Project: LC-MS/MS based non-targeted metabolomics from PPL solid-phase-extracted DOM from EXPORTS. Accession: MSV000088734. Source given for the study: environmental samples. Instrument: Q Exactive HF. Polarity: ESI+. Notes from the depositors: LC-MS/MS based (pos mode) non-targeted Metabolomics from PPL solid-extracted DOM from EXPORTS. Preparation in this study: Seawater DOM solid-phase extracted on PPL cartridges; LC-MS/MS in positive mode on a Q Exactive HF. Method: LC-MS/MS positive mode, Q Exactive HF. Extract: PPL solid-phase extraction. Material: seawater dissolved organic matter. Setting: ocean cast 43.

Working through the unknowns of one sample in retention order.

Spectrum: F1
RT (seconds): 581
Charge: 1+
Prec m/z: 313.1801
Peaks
69.0705:24 = C5H9+
81.0707:14 = C6H9+
95.0860:30 = C7H11+
115.0757:25 = C6H11O2+
131.0855:14 = C10H11+
133.1019:12 = C10H13+
143.0860:13 = C11H11+
145.1013:18 = C11H13+
147.1169:87 = C11H15+
157.1015:26 = C12H13+
169.1012:60 = C13H13+
171.1172:31 = C13H15+
173.1330:29 = C13H17+
183.1171:23 = C14H15+
185.0965:66 = C13H13O+
185.1323:19 = C14H17+
187.1486:14 = C14H19+
195.1173:13 = C15H15+
197.1325:29 = C15H17+
211.1134:25 = C15H15O+
211.1485:78 = C16H19+
225.1638:73 = C17H21+ (C3H4O3 lost)
235.1492:12 = C18H19+ (C2H6O3 lost)
253.1582:20
267.1775:11
267.2103:100
295.2047:13
313.1790:40 = precursor
//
Ion formula C20H25O3+; adduct and structure open. Estimated probability 0.99.

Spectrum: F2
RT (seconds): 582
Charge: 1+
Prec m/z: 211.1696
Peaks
55.0553:24 = C4H7+
57.0707:47 = C4H9+
67.0548:28 = C5H7+
69.0707:35 = C5H9+
71.0502:13 = C4H7O+
71.0863:40 = C5H11+
81.0706:31 = C6H9+
83.0865:21 = C6H11+
85.1021:11 = C6H13+
93.0711:12 = C7H9+
95.0861:100 = C7H11+
97.1020:22 = C7H13+
107.0864:20 = C8H11+
109.0658:13 = C7H9O+
109.1018:61 = C8H13+
123.0808:76 = C8H11O+ (C5H12O lost)
123.1179:22 = C9H15+ (C4H8O2 lost)
137.0969:17 = C9H13O+ (C4H10O lost)
141.0710:25
141.0920:20 = C8H13O2+ (C5H10 lost)
153.0914:42 = C9H13O2+ (C4H10 lost)
155.0862:18
165.1286:10 = C11H17O+ (C2H6O lost)
165.1646:18 = C12H21+ (CH2O2 lost)
169.1016:34
183.1181:16
196.1257:17
211.1707:49 = precursor
//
Ion C13H23O2+, likely [M+H]+ of C13H22O2; structure open. Estimated probability 0.85.

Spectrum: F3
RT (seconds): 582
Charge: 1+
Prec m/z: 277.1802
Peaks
57.0706:100 = C4H9+
67.0549:5 = C5H7+
69.0707:5 = C5H9+
81.0704:4 = C6H9+
91.0550:4
93.0704:4 = C7H9+
95.0861:10 = C7H11+
105.0703:4 = C8H9+
107.0863:5 = C8H11+
109.1014:5 = C8H13+
119.0858:4 = C9H11+
121.1015:5 = C9H13+
133.1019:3
135.1173:3
147.0442:98 = C9H7O2+
147.0807:3
147.1162:3
161.0961:5 = C11H13O+
165.0548:98 = C9H9O3+
171.1173:6 = C13H15+
177.1283:3
203.1068:24 = C13H15O2+ (C4H10O lost)
203.1434:3
217.1596:3
221.1170:25
245.1548:3
259.1699:6 = C17H23O2+ (H2O lost)
277.1805:7 = precursor
//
Tentatively 3,5-Di-tert-butyl-4-hydroxycinnamic acid, (E)-, CC(C)(C)c1cc(C=CC(=O)O)cc(C(C)(C)C)c1O (C17H24O3, [M+H]+). Class: Cinnamic acids and derivatives. Estimated probability 0.69.
Ranked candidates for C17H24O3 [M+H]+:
- 3,5-Di-tert-butyl-4-hydroxycinnamic acid, (E)-, CC(C)(C)c1cc(C=CC(=O)O)cc(C(C)(C)C)c1O (0.69)
- 6,8-ditert-butyl-2-hydroxy-2,3-dihydrochromen-4-one, CC(C)(C)c1cc2c(c(C(C)(C)C)c1)OC(O)CC2=O (0.04)
- other (0.27)

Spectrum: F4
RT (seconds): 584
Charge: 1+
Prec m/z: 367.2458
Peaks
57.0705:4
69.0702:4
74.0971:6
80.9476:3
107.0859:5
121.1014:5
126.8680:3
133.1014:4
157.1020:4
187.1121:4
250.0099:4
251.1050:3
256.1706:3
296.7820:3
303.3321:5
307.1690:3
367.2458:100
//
Best ion formula, uncertain: C19H36NaO5+. Another ion of the same compound would help confirm this.

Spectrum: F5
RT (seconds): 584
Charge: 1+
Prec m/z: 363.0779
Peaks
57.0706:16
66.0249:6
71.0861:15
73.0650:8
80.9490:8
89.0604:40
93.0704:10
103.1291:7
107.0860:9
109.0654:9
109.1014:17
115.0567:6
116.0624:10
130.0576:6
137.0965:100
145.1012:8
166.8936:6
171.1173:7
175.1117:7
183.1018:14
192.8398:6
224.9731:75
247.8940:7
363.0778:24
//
Low-mass fragments fit 137.0965 C9H13O+, 109.1014 C8H13+, 109.0654 C7H9O+, 107.0860 C8H11+, 93.0704 C7H9+, 89.0604 C4H9O2+, 73.0650 C4H9O+, 71.0861 C5H11+, 57.0706 C4H9+. Formula: undetermined. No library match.

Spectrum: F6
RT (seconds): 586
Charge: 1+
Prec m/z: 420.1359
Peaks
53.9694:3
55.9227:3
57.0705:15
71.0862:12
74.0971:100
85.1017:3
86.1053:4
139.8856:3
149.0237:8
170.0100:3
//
Low-mass fragments fit 74.0971 C4H12N+, 71.0862 C5H11+, 57.0705 C4H9+. Ranked ion formulas (unconfirmed): C14H30NO9S2+ (score 0.08, explains 77%). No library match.

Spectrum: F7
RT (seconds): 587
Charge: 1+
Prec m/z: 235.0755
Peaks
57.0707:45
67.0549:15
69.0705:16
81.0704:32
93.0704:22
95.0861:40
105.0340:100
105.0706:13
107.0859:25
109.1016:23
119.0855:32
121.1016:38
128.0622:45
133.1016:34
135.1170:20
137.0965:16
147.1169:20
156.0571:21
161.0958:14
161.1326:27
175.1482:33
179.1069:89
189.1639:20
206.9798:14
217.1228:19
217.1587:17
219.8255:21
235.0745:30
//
Best ion formula, uncertain: C16H11O2+. This spectrum alone may not be enough to confirm it.

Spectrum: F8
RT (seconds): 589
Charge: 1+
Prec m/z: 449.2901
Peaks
55.0549:2
74.0972:10
81.0703:3
87.0448:6 = C4H7O2+
97.1016:7 = C7H13+
107.0858:4
121.1016:4 = C9H13+
137.0588:2
145.0646:3
145.1019:3
147.1160:3
149.0962:80 = C10H13O+
161.0961:19 = C11H13O+
163.1120:6 = C11H15O+
175.1119:61 = C12H15O+
180.1166:2
187.1113:3
189.1270:10
199.1111:2
201.1266:4
234.9762:2
253.1954:3
271.2057:100 = C19H27O+
271.2399:4
343.2263:12
449.2917:23 = precursor
//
Ion C26H41O6+, likely [M+H]+ of C26H40O6; structure open. Estimated probability 0.88.

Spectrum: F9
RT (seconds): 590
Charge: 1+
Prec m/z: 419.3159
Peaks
57.0706:47 = C4H9+
58.9219:5
71.0862:98 = C5H11+
74.0970:23
85.1018:40 = C6H13+
107.0858:5 = C8H11+
149.0236:100 = C8H5O3+
157.1016:7 = C12H13+
177.8412:6
361.1767:7
//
Ion C26H43O4+, likely [M+H]+ of C26H42O4; structure open. Estimated probability 0.96.
Ranked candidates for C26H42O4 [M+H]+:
- Diisononyl phthalate, CC(C)CCCCCCOC(=O)c1ccccc1C(=O)OCCCCCCC(C)C (0.30)
- Bis(3,5,5-trimethylhexyl) phthalate, CC(CCOC(=O)c1ccccc1C(=O)OCCC(C)CC(C)(C)C)CC(C)(C)C (0.05)
- bis(2,4-dimethylheptyl) benzene-1,2-dicarboxylate, CCCC(C)CC(C)COC(=O)c1ccccc1C(=O)OCC(C)CC(C)CCC (0.03)
- other (0.62)

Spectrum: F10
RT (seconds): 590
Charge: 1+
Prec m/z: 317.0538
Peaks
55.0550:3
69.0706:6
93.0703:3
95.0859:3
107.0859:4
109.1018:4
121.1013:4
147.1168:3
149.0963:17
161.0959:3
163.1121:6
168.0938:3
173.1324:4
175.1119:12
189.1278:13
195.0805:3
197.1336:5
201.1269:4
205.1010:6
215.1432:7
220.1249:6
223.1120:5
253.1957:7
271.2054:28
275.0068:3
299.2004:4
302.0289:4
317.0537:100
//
Mass differences fit C3H6 to 275.0068. Low-mass fragments fit 109.1018 C8H13+, 107.0859 C8H11+, 95.0859 C7H11+, 93.0703 C7H9+, 69.0706 C5H9+. Formula: undetermined. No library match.

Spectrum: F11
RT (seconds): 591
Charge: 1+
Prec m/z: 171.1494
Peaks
55.0550:11 = C4H7+
69.0705:3
72.0451:90 = C3H6NO+ (C6H13N lost)
83.0861:27 = C6H11+ (C3H8N2O lost)
89.0715:100 = C3H9N2O+ (C6H10 lost)
89.9071:3
128.0620:2
130.9329:2
143.0858:6
147.9454:2
148.9436:3
148.9771:5
156.0943:11
171.1494:92 = precursor
//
Ion C9H19N2O+, likely [M+H]+ of C9H18N2O; structure open. Estimated probability 0.89.
Ranked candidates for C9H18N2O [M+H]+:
- 3-Cyclohexyl-1,1-dimethylurea, CN(C)C(=O)NC1CCCCC1 (0.14)
- other (0.86)

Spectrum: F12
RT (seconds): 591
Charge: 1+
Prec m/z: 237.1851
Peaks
55.0550:9 = C4H7+
57.0706:62 = C4H9+
69.0707:10 = C5H9+
71.0862:5 = C5H11+
81.0705:13 = C6H9+
83.0496:5 = C5H7O+
83.0862:82 = C6H11+
85.0290:100 = C4H5O2+
93.0703:6 = C7H9+
95.0860:16 = C7H11+
97.0652:6 = C6H9O+
97.1018:14 = C7H13+
107.0860:6 = C8H11+
109.1020:11 = C8H13+
121.1015:26 = C9H13+
123.0810:4 = C8H11O+
123.1171:63 = C9H15+
125.0600:47 = C7H9O2+
125.0962:5 = C8H13O+
127.1122:5 = C8H15O+
135.1175:11 = C10H15+
137.0968:12 = C9H13O+
139.1120:22 = C9H15O+ (C6H10O lost)
151.1120:21 = C10H15O+ (C5H10O lost)
163.1116:7 = C11H15O+ (C4H10O lost)
181.1224:90 = C11H17O2+ (C4H8 lost)
219.1751:11 = C15H23O+ (H2O lost)
237.1853:68 = precursor
//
Ion C15H25O2+, likely [M+H]+ of C15H24O2; structure open. Estimated probability 0.77.

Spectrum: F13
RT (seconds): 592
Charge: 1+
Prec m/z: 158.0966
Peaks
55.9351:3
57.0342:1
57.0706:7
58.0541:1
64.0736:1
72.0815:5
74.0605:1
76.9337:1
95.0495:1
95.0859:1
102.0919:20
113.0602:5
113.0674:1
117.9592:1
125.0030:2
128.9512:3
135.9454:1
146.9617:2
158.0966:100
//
Best ion formula, uncertain: C11H12N+. May be an in-source fragment.

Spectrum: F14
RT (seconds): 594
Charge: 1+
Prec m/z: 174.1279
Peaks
57.0704:2 = C4H9+
58.9846:1
86.0605:2
91.9038:2
92.9045:2
106.0653:2 = C7H8N+ (C5H8 lost)
116.9716:2
118.0657:9 = C8H8N+ (C4H8 lost)
131.0729:3 = C9H9N+•
132.0810:20 = C9H10N+ (C3H6 lost)
133.9304:9
134.0960:3 = C9H12N+ (C3H4 lost)
144.0805:3 = C10H10N+ (C2H6 lost)
145.0886:5 = C10H11N+•
146.0964:20 = C10H12N+ (C2H4 lost)
150.9409:3
151.9405:17
156.9245:1
158.0965:2 = C11H12N+ (CH4 lost)
159.1041:7 = C11H13N+•
169.0346:3
169.9512:2
174.1278:100 = precursor
//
Likely 2,2,4-Trimethyl-1,2-dihydroquinoline, CC1=CC(C)(C)Nc2ccccc21 (C12H15N, [M+H]+). Estimated probability 0.79.
Ranked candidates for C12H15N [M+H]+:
- 2,2,4-Trimethyl-1,2-dihydroquinoline, CC1=CC(C)(C)Nc2ccccc21 (0.79)
- other (0.21)

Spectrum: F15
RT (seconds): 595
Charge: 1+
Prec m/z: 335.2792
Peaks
57.0706:22 = C4H9+
71.0861:21 = C5H11+
85.1016:16 = C6H13+
89.0602:100
95.0859:2
107.0708:6 = C4H11O3+
130.0867:3
133.0861:27
151.0965:4 = C6H15O4+
177.1118:4
195.1228:13 = C8H19O5+
//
[M+H]+ of C18H38O5; a weak lead is 2-[2-[2-(2-decoxyethoxy)ethoxy]ethoxy]ethanol, CCCCCCCCCCOCCOCCOCCOCCO or something close to it. Estimated probability 0.69.
Ranked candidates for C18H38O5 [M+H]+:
- 2-[2-[2-(2-decoxyethoxy)ethoxy]ethoxy]ethanol, CCCCCCCCCCOCCOCCOCCOCCO (0.69)
- other (0.31)

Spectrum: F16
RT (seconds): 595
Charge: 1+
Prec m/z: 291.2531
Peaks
57.0706:23 = C4H9+
71.0862:20 = C5H11+
80.9485:3
81.0705:5 = C6H9+
83.0861:4
85.1017:19 = C6H13+
89.0603:100
93.0704:3
95.0855:5 = C7H11+
105.0704:3
107.0708:4
119.0860:4
121.1011:3
123.1173:8 = C9H15+
133.0861:7
135.0810:2
139.0755:3
147.1163:2
151.0968:18 = C6H15O4+
151.1103:3
157.1012:4
159.1170:4
169.0865:3
169.1017:3
170.1094:3
175.1121:2
249.1848:2
273.1486:2
//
[M+H]+ of C16H34O4; a weak lead is 2-[2-(2-decoxyethoxy)ethoxy]ethanol, CCCCCCCCCCOCCOCCOCCO or something close to it. Estimated probability 0.51.
Ranked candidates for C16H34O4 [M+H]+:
- 2-[2-(2-decoxyethoxy)ethoxy]ethanol, CCCCCCCCCCOCCOCCOCCO (0.51)
- 2-[2-(2-decan-2-yloxyethoxy)ethoxy]ethanol, CCCCCCCCC(C)OCCOCCOCCO (0.04)
- other (0.45)

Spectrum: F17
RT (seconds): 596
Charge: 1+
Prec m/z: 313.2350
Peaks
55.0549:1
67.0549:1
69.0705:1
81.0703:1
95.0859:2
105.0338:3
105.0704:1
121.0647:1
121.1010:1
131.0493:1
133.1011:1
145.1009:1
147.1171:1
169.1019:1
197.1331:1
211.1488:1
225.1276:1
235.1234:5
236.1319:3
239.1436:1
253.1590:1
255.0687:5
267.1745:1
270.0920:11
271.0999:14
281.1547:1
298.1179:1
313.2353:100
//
Ion formula C16H34NaO4+; adduct and structure open. Another ion of the same compound would help confirm this.

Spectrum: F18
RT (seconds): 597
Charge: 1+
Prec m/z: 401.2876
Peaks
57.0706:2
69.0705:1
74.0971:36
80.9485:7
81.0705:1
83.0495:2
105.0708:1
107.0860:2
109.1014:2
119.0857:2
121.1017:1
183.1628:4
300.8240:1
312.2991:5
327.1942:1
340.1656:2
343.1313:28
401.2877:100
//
Ion formula C20H42NaO6+; adduct and structure open. Another ion of the same compound would help confirm this.

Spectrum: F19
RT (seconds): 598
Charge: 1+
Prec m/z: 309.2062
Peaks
55.0186:8 = C3H3O+
57.0342:4
57.0706:19 = C4H9+
83.0860:6 = C6H11+
85.0290:100 = C4H5O2+
87.0446:16 = C4H7O2+
115.0393:94 = C5H7O3+
119.0859:3
133.1013:10 = C10H13+
137.0597:5 = C8H9O2+
137.0964:3
147.1178:4
161.0964:10 = C11H13O+
165.0546:14 = C9H9O3+
175.1119:32 = C12H15O+
179.1061:5
193.1225:16 = C12H17O2+
203.1069:10
221.1173:73 = C13H17O3+ (C5H12O lost)
249.1849:3
253.1437:12 = C14H21O4+ (C4H8 lost)
//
Ion C18H29O4+, likely [M+H]+ of C18H28O4; structure open. Estimated probability 0.84.
